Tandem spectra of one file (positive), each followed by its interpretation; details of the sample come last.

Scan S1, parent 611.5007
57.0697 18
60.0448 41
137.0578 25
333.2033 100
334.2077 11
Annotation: Low-mass fragments fit 60.0448 C2H6NO+, 57.0697 C4H9+. Formula: undetermined. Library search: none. Retention 8.4 min.

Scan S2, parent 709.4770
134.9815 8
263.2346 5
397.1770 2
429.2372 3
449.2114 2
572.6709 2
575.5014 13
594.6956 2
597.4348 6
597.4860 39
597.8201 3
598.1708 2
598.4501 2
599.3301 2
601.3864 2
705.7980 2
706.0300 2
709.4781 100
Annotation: Ion formula probably C38H71NaO8P+. Retention 8.4 min.

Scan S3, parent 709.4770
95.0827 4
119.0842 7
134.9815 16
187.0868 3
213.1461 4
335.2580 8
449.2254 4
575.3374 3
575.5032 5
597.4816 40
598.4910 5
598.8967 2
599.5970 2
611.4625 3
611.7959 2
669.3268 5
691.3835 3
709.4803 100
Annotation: Likely CCCCCC=CCC=CCCCCCCCC(=O)OC(COC(=O)CCCCCCCCCCCCCCC)COP(=O)(O)OC or a close isomer (C38H71O8P, [M+Na]+). Class: Glycerophospholipids. Retention 9.8 min.
Structure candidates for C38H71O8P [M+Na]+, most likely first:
  CCCCCC=CCC=CCCCCCCCC(=O)OC(COC(=O)CCCCCCCCCCCCCCC)COP(=O)(O)OC (32%)
  CCCC=CCC=CCCCCCCCC(=O)OC(COC(=O)CCCCCCCCCCCCCCCCC)COP(=O)(O)OC (4%)
  not listed (64%)
Peak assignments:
  m/z 119.0842 C9H11+
  m/z 134.9815 CH5NaO4P+
  m/z 213.1461 C10H22NaO3+
  m/z 335.2580 C21H35O3+
  m/z 598.4910 C37H67NaO4+•
  m/z 709.4803 C38H71NaO8P+ precursor

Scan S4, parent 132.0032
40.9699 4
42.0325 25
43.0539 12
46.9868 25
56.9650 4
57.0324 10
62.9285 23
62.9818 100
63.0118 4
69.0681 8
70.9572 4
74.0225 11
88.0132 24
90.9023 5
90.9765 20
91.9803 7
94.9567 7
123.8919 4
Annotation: Reads as inorganic or metal-containing ion. Retention 10.0 min.

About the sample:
Species: Thapsia garganica
Preparation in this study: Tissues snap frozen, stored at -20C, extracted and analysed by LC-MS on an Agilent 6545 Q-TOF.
Data set: Thapsia Chemical Defense
Tags: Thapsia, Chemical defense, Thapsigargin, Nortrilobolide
